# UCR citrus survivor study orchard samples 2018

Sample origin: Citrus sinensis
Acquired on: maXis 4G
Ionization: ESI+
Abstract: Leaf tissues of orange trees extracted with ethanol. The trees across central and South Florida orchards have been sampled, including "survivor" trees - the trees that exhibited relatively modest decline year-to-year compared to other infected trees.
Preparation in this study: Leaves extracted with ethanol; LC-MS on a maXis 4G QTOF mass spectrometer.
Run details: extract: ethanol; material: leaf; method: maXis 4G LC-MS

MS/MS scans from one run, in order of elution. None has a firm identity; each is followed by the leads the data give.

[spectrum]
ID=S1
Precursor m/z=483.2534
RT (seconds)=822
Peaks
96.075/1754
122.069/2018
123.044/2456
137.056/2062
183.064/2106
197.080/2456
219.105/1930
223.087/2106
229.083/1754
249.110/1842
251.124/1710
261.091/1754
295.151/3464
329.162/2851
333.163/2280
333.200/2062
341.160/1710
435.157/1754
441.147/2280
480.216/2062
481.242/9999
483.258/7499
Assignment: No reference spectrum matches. Formula: undetermined. Small ions: 123.044 C7H7O2+.

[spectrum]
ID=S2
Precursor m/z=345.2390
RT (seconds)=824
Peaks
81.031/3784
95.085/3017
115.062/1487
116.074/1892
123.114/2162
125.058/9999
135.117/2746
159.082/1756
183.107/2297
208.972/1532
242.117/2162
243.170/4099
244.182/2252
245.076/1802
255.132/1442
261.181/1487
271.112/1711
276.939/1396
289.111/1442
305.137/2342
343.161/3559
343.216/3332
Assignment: Ion formula probably C20H34NaO3+.

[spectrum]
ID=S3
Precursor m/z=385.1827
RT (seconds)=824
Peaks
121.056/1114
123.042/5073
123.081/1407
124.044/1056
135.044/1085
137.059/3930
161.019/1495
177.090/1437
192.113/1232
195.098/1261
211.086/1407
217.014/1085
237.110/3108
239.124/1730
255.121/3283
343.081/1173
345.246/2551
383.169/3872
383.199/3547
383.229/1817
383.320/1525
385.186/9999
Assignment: Ion formula probably C19H29O8+. This scan alone may not settle the call.

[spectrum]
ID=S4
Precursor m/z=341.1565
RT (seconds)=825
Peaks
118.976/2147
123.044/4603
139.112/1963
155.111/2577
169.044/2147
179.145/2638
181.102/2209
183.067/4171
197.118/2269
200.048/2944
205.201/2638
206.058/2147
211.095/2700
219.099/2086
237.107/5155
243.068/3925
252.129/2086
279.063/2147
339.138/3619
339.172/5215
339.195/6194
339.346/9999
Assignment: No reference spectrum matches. Formula: undetermined. Small ions: 139.112 C9H15O+.

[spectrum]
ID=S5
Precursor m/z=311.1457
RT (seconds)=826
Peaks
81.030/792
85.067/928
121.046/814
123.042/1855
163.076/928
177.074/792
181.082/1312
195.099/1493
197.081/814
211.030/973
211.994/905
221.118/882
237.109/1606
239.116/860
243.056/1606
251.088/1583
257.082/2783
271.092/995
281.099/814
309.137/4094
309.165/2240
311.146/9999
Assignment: Ion formula probably C14H24NaO6+. This scan alone may not settle the call.

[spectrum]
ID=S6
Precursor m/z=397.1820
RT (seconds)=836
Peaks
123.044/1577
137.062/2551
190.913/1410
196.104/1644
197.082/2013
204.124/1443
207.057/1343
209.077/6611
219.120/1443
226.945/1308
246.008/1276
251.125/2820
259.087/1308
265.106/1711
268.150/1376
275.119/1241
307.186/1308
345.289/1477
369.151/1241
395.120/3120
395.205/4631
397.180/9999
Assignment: Ion formula probably C18H30NaO8+. This scan alone may not settle the call.

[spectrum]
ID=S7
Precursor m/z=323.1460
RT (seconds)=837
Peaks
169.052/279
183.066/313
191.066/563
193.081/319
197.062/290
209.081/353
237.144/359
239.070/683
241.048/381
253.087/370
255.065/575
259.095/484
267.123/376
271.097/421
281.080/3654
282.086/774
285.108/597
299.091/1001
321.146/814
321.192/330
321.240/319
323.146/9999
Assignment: Ion formula probably C15H24NaO6+. The call may need more than this one scan.

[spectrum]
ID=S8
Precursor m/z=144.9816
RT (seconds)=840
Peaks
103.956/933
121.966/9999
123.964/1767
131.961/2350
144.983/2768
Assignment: Reads as inorganic or metal-containing ion. Estimated probability 0.80.

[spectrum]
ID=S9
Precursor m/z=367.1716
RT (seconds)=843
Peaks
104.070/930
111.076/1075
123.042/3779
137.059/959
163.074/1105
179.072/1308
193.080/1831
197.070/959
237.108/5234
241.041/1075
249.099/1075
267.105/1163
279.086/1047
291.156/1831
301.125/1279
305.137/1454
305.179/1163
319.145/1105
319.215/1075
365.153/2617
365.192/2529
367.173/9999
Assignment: Ion formula probably C17H28NaO7+. The call may need more than this one scan.

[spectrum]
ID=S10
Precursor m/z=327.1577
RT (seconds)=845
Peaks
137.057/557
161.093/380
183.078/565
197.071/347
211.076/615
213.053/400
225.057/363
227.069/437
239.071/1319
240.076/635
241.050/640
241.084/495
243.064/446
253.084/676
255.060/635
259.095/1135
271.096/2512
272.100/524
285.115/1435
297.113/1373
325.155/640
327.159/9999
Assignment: The ion is C20H23O4+. This scan alone may not settle the call.

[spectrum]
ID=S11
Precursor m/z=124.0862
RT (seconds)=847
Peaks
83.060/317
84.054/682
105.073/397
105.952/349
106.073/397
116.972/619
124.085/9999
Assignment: Ion formula probably C6H10N3+. This scan alone may not settle the call.

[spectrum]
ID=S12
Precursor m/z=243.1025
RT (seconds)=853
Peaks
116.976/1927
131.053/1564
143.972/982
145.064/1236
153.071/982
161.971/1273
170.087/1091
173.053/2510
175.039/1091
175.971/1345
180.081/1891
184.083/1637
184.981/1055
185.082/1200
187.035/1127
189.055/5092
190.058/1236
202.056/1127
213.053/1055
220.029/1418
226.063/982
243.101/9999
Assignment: The ion is C15H15O3+. This scan alone may not settle the call.

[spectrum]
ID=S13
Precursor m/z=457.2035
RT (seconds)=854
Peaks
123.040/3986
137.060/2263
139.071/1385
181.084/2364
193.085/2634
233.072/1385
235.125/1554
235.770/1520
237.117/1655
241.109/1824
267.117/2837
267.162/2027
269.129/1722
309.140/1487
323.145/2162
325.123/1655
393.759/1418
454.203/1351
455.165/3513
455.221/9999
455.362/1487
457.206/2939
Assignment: Ion formula probably C20H34NaO10+. The call may need more than this one scan. Some main peaks are unassigned, so the spectrum may be mixed.

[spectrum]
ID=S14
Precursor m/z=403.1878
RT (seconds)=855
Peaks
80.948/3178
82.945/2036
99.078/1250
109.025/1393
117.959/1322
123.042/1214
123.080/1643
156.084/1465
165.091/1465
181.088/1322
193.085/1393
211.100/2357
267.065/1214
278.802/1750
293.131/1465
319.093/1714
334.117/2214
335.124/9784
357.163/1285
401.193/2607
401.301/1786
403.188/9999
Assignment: Ion formula probably C24H28NaO4+.

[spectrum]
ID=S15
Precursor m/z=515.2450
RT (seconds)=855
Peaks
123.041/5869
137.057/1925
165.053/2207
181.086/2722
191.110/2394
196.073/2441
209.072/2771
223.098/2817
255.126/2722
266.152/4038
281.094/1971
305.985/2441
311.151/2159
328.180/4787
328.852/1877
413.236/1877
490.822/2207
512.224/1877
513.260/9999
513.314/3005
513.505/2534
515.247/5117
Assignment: Ion formula probably C28H36N4NaO2S+. Estimated probability 0.78.
Peak formulas, by exact mass: 515.247 = C28H36N4NaO2S+ precursor; 413.236 = C23H33N4OS+; 266.152 = C18H20NO+; 255.126 = C11H19N4OS+; 209.072 = C8H14N2NaOS+; 196.073 = C11H11NNaO+; 191.110 = C9H19O2S+; 181.086 = C11H12NNa+•; 165.053 = C7H7N3O2+•; 137.057 = C6H10NaO2+; 123.041 = C5H8NaO2+

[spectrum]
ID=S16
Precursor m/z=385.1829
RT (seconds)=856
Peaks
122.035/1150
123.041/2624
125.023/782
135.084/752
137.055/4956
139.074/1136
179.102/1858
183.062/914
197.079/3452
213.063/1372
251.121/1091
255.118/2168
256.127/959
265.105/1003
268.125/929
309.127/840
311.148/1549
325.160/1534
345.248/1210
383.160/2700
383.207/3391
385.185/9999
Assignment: Ion formula probably C19H29O8+. This scan alone may not settle the call. Some main peaks are unassigned, so the spectrum may be mixed.

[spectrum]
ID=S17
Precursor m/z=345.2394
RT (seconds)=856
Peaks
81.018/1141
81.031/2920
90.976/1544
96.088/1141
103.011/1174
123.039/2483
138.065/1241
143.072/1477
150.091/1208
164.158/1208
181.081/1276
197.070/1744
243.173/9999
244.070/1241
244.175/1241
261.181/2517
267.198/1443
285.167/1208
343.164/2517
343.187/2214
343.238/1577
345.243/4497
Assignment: Ion formula probably C20H34NaO3+. Some main peaks are unassigned, so the spectrum may be mixed.

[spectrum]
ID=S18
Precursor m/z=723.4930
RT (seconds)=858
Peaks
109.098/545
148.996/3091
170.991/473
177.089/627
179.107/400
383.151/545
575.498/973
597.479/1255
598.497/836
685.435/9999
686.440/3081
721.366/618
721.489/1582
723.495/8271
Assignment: Ion formula probably C39H73NaO8P+. Some main peaks are unassigned, so the spectrum may be mixed.

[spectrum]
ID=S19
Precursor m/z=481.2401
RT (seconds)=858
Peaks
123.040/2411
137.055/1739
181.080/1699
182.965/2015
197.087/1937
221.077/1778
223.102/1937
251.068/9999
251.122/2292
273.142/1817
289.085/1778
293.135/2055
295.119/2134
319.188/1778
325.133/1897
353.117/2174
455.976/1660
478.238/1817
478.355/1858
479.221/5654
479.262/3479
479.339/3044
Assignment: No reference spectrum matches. Formula: undetermined. Losses from the precursor: C6H10O5 to 319.188.

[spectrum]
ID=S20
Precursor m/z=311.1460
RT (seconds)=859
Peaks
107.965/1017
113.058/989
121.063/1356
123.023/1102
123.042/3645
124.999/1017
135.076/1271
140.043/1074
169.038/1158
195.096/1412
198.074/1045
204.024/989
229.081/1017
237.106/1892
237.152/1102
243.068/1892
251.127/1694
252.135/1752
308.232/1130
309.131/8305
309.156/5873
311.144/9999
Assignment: Ion formula probably C14H24NaO6+. This scan alone may not settle the call.

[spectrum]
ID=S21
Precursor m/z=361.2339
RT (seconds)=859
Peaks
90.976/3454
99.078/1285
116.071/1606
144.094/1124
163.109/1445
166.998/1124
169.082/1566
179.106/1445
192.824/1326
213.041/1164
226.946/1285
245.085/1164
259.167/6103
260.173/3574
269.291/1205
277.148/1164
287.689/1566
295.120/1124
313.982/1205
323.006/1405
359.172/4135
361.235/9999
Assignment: C20H34NaO4+; most likely C20H34O4 as [M+Na]+. No structure assigned.

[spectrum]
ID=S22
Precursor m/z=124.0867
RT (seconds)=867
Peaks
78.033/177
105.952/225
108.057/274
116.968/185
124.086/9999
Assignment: C6H10N3+; most likely C6H9N3 as [M+H]+. No structure assigned.
